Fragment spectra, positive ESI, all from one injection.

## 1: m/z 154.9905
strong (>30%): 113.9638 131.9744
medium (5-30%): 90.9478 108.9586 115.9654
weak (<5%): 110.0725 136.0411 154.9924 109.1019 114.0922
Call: Reads as inorganic or metal-containing ion. It comes off at 276 s.

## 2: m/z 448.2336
strong (>30%): 133.0649 [C9H9O+] 297.1328 [C15H21O6+]
medium (5-30%): 134.0698 390.1969
weak (<5%): 279.1258 298.1409 297.7071 246.8358 239.1620 80.9484 95.0862 83.0499 333.9910 101.0696
Call: C24H34NO7+; most likely C24H30O7 as [M+NH4]+. No structure assigned. Class: Benzene and substituted derivatives. It comes off at 276 s.

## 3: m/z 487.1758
strong (>30%): 147.0442 [C9H7O2+]
medium (5-30%): 291.1014 [C19H15O3+] 323.1281 [C20H19O4+] 119.0492 [C8H7O+] 148.0496 292.1102
weak (<5%): 90.9773 263.1098 324.1347
Call: C29H27O7+; most likely C29H26O7 as [M+H]+. No structure assigned. It comes off at 276 s.

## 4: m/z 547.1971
strong (>30%): 147.0443 [C9H7O2+] 383.1491 [C22H23O6+]
medium (5-30%): 119.0491 [C8H7O+] 384.1599 167.0724 107.0503 148.0492 503.1027 229.0878
weak (<5%): 368.1338 231.1044 90.9770 351.1258 140.8324 319.1014 335.0982
Call: Best ion formula, uncertain: C31H31O9+. This scan alone may not settle the call. It comes off at 277 s.

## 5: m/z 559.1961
strong (>30%): 161.0599 [C10H9O2+] 193.0888
medium (5-30%): 133.0650 [C9H9O+] 191.0727 105.0709 [C8H9+] 162.0653 395.1521 107.0502 559.1962 [C32H31O9+ precursor] 90.9776 288.9238 194.0915 215.0699 [C13H11O3+]
weak (<5%): 335.8771 426.3149 302.3305 88.8783 119.0501
Call: Best ion formula, uncertain: C32H31O9+. This ion alone may not settle the call. It comes off at 277 s.

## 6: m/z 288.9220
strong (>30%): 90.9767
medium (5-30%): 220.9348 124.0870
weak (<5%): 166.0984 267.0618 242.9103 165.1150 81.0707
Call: Reads as inorganic or metal-containing ion. It comes off at 278 s.

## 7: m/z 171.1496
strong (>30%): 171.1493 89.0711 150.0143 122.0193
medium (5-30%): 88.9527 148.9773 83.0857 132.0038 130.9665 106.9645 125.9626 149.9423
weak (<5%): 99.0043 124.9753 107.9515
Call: Best ion formula, uncertain: C9H19N2O+. This spectrum alone may not be enough to confirm it. It comes off at 278 s.

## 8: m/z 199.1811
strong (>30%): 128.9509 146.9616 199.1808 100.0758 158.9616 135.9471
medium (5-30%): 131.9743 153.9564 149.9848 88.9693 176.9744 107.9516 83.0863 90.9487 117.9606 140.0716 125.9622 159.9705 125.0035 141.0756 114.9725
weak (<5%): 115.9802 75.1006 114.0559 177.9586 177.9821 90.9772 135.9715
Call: Best ion formula, uncertain: C11H23N2O+. This spectrum alone may not be enough to confirm it. Much of the strong signal is not assigned to this ion. It comes off at 279 s.

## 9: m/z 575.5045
strong (>30%): 575.5033 [C37H67O4+ precursor] 81.0701 [C6H9+] 95.0856 [C7H11+] 109.1014 [C8H13+]
medium (5-30%): 85.1022 [C6H13+] 123.1183 93.0710 83.0864 [C6H11+] 121.1027 79.0552 [C6H7+] 107.0864 [C8H11+] 91.0551 [C7H7+] 97.1018 [C7H13+] 133.1024 137.1340 105.0706 [C8H9+] 149.1341 135.1179 [C10H15+] 161.1341 155.0118
weak (<5%): 119.0863 [C9H11+] 147.1179 [C11H15+] 111.1183 117.9390 187.0795 283.9218 349.8725 183.8943
Call: Best ion formula, uncertain: C37H67O4+. This spectrum alone may not be enough to confirm it. It comes off at 280 s.

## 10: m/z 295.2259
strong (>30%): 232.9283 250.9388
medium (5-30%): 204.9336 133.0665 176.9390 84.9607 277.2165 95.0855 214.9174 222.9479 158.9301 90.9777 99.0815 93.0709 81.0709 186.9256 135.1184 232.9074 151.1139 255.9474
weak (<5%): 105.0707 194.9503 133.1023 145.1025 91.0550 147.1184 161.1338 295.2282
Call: Best ion formula, uncertain: C18H31O3+. This scan alone may not settle the call. Much of the strong signal is not assigned to this ion. It comes off at 280 s.

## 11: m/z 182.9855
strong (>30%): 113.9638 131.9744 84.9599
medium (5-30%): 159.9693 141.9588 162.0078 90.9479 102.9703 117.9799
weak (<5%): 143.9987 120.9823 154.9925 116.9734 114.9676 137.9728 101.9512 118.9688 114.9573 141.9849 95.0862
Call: Reads as inorganic or metal-containing ion. It comes off at 280 s.

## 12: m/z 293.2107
strong (>30%): 151.1120 [C10H15O+] 277.2206
medium (5-30%): 90.9776 99.0806 [C6H11O+] 95.0856 [C7H11+] 237.1126 93.0709 [C7H9+] 81.0709 [C6H9+] 95.0501 [C6H7O+] 121.1027 275.2047 163.1142 79.0553 [C6H7+] 107.0865 [C8H11+] 177.1299 109.1026 97.1022 [C7H13+] 135.1184 83.0864 [C6H11+] 152.1172 125.0971 [C8H13O+] 158.9657 91.0552 [C7H7+] 97.0657 [C6H9O+] 159.1182 161.1343 105.0708 [C8H9+] 145.1024
Call: Ion formula C18H29O3+; adduct and structure open. This scan alone may not settle the call. It comes off at 281 s.

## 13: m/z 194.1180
strong (>30%): 194.1177 [C11H16NO2+ precursor] 135.0441 [C8H7O2+ (C3H9N lost)]
medium (5-30%): 178.0499 150.0551 [C8H8NO2+ (C3H8 lost)] 113.9638 136.0476
weak (<5%): 107.0492 [C7H7O+ (C4H9NO lost)] 131.9745 166.0498 122.0599 95.0492
Call: C11H16NO2+; most likely C11H15NO2 as [M+H]+. No structure assigned. It comes off at 281 s.

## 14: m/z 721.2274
strong (>30%): 131.0493 [C9H7O+] 147.0441 [C9H7O2+] 163.0754 [C10H11O2+]
medium (5-30%): 185.0601 [C12H9O2+] 161.0621 395.1178 231.0657 [C13H11O4+] 557.1907 184.0760 103.0552 [C8H7+] 176.0462 [C10H8O3+•] 132.0536 177.0562
weak (<5%): 557.1080 377.0118 [C14H10NaO11+] 164.0816 321.1198 176.0318 75.8752
Call: Tentatively Dadahol A, COc1cc(C(O)C(COC(=O)C=Cc2ccc(O)cc2)Oc2c(OC)cc(C=CCOC(=O)C=Cc3ccc(O)cc3)cc2OC)ccc1O (C39H38O12, [M+Na]+). This scan alone may not settle the call. It comes off at 282 s.
Candidates for C39H38O12 [M+Na]+, with the chance of each: Dadahol A, COc1cc(C(O)C(COC(=O)C=Cc2ccc(O)cc2)Oc2c(OC)cc(C=CCOC(=O)C=Cc3ccc(O)cc3)cc2OC)ccc1O: 59%; not listed: 41%

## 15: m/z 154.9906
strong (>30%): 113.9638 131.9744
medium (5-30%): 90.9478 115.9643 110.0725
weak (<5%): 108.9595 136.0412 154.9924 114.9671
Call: Reads as inorganic or metal-containing ion. It comes off at 283 s.

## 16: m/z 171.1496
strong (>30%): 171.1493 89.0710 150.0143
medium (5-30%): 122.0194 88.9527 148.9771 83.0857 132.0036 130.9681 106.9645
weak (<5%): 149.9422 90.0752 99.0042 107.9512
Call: Best ion formula, uncertain: C9H19N2O+. This scan alone may not settle the call. It comes off at 284 s.

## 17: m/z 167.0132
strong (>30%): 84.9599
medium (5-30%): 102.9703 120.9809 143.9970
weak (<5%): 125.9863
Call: Reads as inorganic or metal-containing ion. It comes off at 284 s.

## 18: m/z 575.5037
strong (>30%): 575.5040 [C37H67O4+ precursor] 95.0856 [C7H11+] 81.0701 [C6H9+] 109.1011 [C8H13+]
medium (5-30%): 83.0857 [C6H11+] 123.1169 [C9H15+] 85.1022 [C6H13+] 97.1023 93.0709 [C7H9+] 121.1025 79.0550 [C6H7+] 107.0868 447.3543 91.0549 [C7H7+] 137.1339 119.0862 [C9H11+]
weak (<5%): 133.1025 135.1181 239.2403 263.2416 147.0453 199.1537 99.0813 147.1184 105.0426 111.1177 271.8400 175.1500
Call: Best ion formula, uncertain: C37H67O4+. This spectrum alone may not be enough to confirm it. It comes off at 286 s.

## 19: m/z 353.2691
strong (>30%): 147.0441 [C9H7O2+]
medium (5-30%): 261.2209 [C18H29O+ (C3H8O3 lost)] 81.0700 [C6H9+] 95.0856 [C7H11+] 230.1402 109.1013 [C8H13+] 121.1013 [C9H13+] 135.1169 [C10H15+] 119.0493 [C8H7O+] 271.0958 93.0699 [C7H9+] 107.0857 [C8H11+] 243.2103 [C18H27+] 107.0494 [C7H7O+] 149.1324 [C11H17+] 123.1168 [C9H15+] 353.2691 [C21H37O4+ precursor] 211.0787 173.1328 [C13H17+] 91.0543 [C7H7+] 262.2249 79.0545 [C6H7+] 159.1171 [C12H15+] 163.1504 119.0858 [C9H11+] 308.9007 335.2581 [C21H35O3+ (H2O lost)]
weak (<5%): 131.0871
Call: C21H37O4+; most likely C21H36O4 as [M+H]+. No structure assigned. It comes off at 286 s.

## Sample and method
Organism or sample type: Zea mays with Bacillus subtilis
Mass spectrometer: Q-Exactive
Study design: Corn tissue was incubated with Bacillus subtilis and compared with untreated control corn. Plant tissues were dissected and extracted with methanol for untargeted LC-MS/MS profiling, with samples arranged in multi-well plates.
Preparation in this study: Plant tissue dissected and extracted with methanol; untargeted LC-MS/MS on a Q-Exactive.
Treatment: Bacillus subtilis inoculation
Material: corn plant tissue
Extract: methanol
Dataset: Corn-Bacillus Interaction V
Tags: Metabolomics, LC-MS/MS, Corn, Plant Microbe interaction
